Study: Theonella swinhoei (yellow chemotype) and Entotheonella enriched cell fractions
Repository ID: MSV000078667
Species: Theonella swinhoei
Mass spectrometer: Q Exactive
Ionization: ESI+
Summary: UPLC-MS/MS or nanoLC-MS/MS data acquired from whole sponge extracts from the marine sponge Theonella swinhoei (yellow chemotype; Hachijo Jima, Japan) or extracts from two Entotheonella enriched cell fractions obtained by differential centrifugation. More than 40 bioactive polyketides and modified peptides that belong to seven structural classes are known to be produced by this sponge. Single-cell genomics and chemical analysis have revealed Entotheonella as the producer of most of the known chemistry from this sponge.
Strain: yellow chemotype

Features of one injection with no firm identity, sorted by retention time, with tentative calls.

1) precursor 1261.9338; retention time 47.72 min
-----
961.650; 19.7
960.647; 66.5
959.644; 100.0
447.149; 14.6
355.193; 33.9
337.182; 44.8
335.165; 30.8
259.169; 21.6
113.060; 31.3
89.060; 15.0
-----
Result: Small ions: 89.060 C4H9O2+. No formula scored well. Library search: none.

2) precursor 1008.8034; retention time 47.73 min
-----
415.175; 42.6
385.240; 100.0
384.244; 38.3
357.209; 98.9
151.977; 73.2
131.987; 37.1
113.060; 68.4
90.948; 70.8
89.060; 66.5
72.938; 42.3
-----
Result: Small ions: 89.060 C4H9O2+. No formula scored well. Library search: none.

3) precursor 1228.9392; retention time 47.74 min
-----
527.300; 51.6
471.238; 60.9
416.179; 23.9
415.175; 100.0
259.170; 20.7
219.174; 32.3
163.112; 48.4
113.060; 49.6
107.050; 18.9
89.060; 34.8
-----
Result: Small ions: 89.060 C4H9O2+. No formula scored well. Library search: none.

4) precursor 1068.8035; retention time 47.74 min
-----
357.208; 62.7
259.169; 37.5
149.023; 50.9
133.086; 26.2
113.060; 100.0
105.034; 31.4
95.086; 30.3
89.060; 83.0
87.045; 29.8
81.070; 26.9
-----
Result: Small ions: 89.060 C4H9O2+, 87.045 C4H7O2+. No formula scored well. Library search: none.

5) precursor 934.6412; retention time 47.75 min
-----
528.304; 18.3
527.300; 48.4 [C31H43O7+]
472.241; 21.0
471.238; 61.5
416.178; 25.3
415.175; 100.0
219.174; 54.8 [C15H23O+]
163.112; 36.5 [C11H15O+]
149.060; 18.4 [C9H9O2+]
83.050; 24.0 [C5H7O+]
-----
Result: Likely CC(C)(C)c1cc(CCC(=O)OCC(CO)(COC(=O)CCc2cc(C(C)(C)C)c(O)c(C(C)(C)C)c2)COC(=O)CCc2cc(C(C)(C)C)c(O)c(C(C)(C)C)c2)cc(C(C)(C)C)c1O (C56H84O10, [M+NH4]+). Estimated probability 0.73.
Possible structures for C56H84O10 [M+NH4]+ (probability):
- CC(C)(C)c1cc(CCC(=O)OCC(CO)(COC(=O)CCc2cc(C(C)(C)C)c(O)c(C(C)(C)C)c2)COC(=O)CCc2cc(C(C)(C)C)c(O)c(C(C)(C)C)c2)cc(C(C)(C)C)c1O 73%
- something else 27%

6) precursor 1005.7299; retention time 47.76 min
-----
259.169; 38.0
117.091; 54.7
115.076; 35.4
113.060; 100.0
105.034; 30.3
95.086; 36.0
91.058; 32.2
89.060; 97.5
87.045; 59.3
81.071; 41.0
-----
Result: Small ions: 89.060 C4H9O2+, 87.045 C4H7O2+, 81.071 C6H9+. No formula scored well. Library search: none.

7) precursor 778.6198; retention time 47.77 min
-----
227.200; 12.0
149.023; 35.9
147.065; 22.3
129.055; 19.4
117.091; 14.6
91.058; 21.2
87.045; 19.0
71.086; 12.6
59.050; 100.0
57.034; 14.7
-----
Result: Small ions: 87.045 C4H7O2+, 71.086 C5H11+, 59.050 C3H7O+, 57.034 C3H5O+. No formula scored well. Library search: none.

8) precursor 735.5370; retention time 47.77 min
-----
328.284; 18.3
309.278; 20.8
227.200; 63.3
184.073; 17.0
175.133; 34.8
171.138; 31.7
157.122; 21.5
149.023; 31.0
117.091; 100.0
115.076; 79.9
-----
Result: Formula candidates: C43H75O9+, score 0.22; C50H71O4+, score 0.08. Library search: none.
